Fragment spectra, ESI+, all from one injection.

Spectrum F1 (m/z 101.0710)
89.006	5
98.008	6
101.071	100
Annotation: Best ion formula, uncertain: C4H9N2O+. This scan alone may not settle the call. RT 730 s.

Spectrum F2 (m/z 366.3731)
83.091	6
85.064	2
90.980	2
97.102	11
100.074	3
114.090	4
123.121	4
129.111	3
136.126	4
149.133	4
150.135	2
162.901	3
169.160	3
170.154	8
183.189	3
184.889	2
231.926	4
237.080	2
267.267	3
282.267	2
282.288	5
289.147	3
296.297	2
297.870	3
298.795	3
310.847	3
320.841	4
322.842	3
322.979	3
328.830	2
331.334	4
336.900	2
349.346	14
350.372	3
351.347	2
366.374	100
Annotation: A weak lead: FA 24:1 amide, C24H47NO, [M+H]+. RT 735 s.

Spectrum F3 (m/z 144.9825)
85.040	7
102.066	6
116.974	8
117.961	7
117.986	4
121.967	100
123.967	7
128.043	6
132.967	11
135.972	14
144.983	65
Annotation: Best ion formula, uncertain: C5H2N2NaS+. This scan alone may not settle the call. Some main peaks are unassigned, so the spectrum may be mixed. RT 736 s.

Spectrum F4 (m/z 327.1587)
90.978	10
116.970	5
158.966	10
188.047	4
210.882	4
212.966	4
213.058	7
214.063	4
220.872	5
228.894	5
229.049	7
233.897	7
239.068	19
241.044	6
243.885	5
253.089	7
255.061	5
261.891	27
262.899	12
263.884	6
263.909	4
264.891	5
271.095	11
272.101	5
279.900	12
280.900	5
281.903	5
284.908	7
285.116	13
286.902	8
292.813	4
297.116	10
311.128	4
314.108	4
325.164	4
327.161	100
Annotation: The ion is C20H23O4+. This scan alone may not settle the call. RT 746 s.

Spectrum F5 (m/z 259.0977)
116.977	1
117.034	1	C8H5O+
129.070	1	C10H9+
137.023	2	C7H5O3+
144.062	1
161.064	1
172.077	2
187.038	2	C11H7O3+ loss of C4H8O
188.108	2
189.053	8	C11H9O3+ loss of C4H6O
191.902	1
200.047	2
201.058	5
202.027	1
202.084	4
203.038	4
205.050	9	C11H9O4+ loss of C4H6
213.047	2
217.051	5	C12H9O4+ loss of C3H6
218.893	1
227.069	5	C14H11O3+ loss of CH4O
229.009	2
229.049	15	C13H9O4+ loss of C2H6
229.085	3	C14H13O3+ loss of CH2O
229.142	2
230.053	3
231.099	2
233.142	2
240.125	1
243.074	3
245.076	2
249.898	1
253.883	3
253.903	4
257.138	2
259.098	100	precursor
Annotation: Best ion formula, uncertain: C15H15O4+. RT 749 s.

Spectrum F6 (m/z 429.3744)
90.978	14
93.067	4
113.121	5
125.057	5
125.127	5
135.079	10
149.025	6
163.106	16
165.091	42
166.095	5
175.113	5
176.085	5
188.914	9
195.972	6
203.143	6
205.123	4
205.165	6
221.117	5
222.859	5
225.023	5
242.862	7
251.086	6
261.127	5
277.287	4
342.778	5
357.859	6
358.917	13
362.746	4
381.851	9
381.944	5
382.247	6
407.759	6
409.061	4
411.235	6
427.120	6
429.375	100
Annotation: The ion is C29H49O2+. This scan alone may not settle the call. RT 754 s.

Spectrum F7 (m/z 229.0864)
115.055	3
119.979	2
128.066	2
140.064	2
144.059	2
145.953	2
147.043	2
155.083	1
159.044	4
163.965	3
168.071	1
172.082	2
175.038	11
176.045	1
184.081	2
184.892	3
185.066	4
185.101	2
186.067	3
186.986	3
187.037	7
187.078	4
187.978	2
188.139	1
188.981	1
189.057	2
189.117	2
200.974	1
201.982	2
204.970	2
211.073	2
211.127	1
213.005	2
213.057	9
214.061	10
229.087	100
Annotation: The ion is C14H13O3+. RT 762 s.

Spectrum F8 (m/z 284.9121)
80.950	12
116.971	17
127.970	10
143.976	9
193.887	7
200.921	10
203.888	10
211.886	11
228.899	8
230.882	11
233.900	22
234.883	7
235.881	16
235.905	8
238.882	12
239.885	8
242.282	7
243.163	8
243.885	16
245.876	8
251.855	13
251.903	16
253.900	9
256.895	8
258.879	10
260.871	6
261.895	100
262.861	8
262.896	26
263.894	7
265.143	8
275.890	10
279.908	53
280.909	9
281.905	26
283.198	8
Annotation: Likely inorganic or metal-containing ion. This scan alone may not settle the call. RT 763 s.

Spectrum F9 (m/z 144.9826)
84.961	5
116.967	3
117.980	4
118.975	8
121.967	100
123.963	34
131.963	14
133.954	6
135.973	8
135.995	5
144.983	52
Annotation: Likely inorganic or metal-containing ion. RT 768 s.

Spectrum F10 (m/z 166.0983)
83.061	15	C4H7N2+ loss of C4H5NO
123.094	14
124.087	100	C6H10N3+ loss of C2H2O
125.082	10
126.988	8
133.075	8
137.084	8
147.120	11
166.097	71	precursor
Annotation: Best ion formula, uncertain: C8H12N3O+. This scan alone may not settle the call. RT 769 s.

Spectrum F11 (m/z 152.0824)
97.963	43
110.064	15
111.068	28
123.086	23
124.088	100	C6H10N3+ loss of CO
126.066	14	C5H8N3O+ loss of C2H2
134.069	15
Annotation: C7H10N3O+; most likely C7H9N3O as [M+H]+. No structure assigned. This scan alone may not settle the call. RT 776 s.
Ranked candidates for C7H9N3O [M+H]+: 7-propan-2-yl-1,2,4-triazacyclohepta-4,5,7-trien-3-one, CC(C)C1=NNC(=O)N=C=C1 (14%) | 5-amino-1-prop-2-enylpyrazole-4-carbaldehyde, C=CCn1ncc(C=O)c1N (10%) | 1,2,4,6-tetrahydropyrazolo[1,5-a][1,3]diazepin-5-one, O=C1CC=CN2NCC=C2N1 (4%) | not listed (72%)

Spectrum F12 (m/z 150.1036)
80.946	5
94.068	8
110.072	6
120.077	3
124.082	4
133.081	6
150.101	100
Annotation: Best ion formula, uncertain: C8H12N3+. This scan alone may not settle the call. RT 778 s.

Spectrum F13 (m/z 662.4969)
99.087	4
119.032	4
128.953	2
136.061	100	C5H6N5+
137.042	3
137.067	4
156.978	3
161.047	3
162.906	2
177.001	4
187.008	3
190.898	7
231.217	4	C11H27N4O+
239.102	3
254.283	2
259.101	2
285.812	4
290.146	3
321.145	2
323.810	2
324.115	2
326.885	3
331.266	2
337.113	5
370.795	3
388.850	3
451.296	4
464.868	2
490.878	3
497.350	3
541.511	2
562.468	2
583.632	2
602.496	3
660.575	3
662.501	89	precursor
Annotation: C40H64N5O3+; most likely C40H63N5O3 as [M+H]+. No structure assigned. This scan alone may not settle the call. RT 779 s.
Ranked candidates for C40H63N5O3 [M+H]+: adenosylhopane, CC(CCC1OC(n2cnc3c(N)ncnc32)C(O)C1O)C1CCC2(C)C1CCC1(C)C2CCC2C3(C)CCCC(C)(C)C3CCC21C (24%) | CC(CCC1OC(n2cnc3c(N)ncnc32)C(O)C1O)C1CC2CCC3(C)C(CCC4C5(C)CCCC(C)(C)C5CCC43C)C2(C)C1 (18%) | not listed (58%)

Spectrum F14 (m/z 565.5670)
178.992	2
184.888	2
190.903	2
230.891	2
234.127	2
276.268	3
276.900	2
280.839	2
281.255	3
281.298	12
282.281	59	C18H36NO+
283.283	22
299.307	16	C18H39N2O+
300.310	4
309.266	2
309.328	13	C20H41N2+
310.310	95	C20H40NO+
311.314	19
312.316	4
313.309	2
321.147	2
327.335	17	C20H43N2O+
328.342	7
337.100	3
350.308	2
383.005	2
384.745	2
433.109	2
441.719	2
511.753	2
548.519	6
549.500	2
550.512	3
562.369	2
562.609	2
565.567	100	precursor
Annotation: Likely N-[2-(hexadecanoylamino)ethyl]octadecanamide, CCCCCCCCCCCCCCCCCC(=O)NCCNC(=O)CCCCCCCCCCCCCCC or a close isomer (C36H72N2O2, [M+H]+). RT 781 s.
Ranked candidates for C36H72N2O2 [M+H]+: N-[2-(hexadecanoylamino)ethyl]octadecanamide, CCCCCCCCCCCCCCCCCC(=O)NCCNC(=O)CCCCCCCCCCCCCCC (71%) | not listed (29%)

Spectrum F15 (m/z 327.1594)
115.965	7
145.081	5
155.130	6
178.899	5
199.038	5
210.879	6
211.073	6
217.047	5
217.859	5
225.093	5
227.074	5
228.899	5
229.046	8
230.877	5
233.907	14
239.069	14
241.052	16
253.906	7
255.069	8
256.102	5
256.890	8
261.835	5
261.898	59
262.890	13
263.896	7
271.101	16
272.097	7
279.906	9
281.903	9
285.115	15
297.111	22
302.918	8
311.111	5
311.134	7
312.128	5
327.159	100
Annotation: Best ion formula, uncertain: C20H23O4+. RT 782 s.

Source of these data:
Organism: Citrus sinensis
MS platform: maXis 4G
Preparation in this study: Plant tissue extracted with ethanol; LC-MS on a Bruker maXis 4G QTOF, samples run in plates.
Run details: strain: Hamlin; genotype: rootstock: Swingle; hlb disease rating: 1; material: Roots
Data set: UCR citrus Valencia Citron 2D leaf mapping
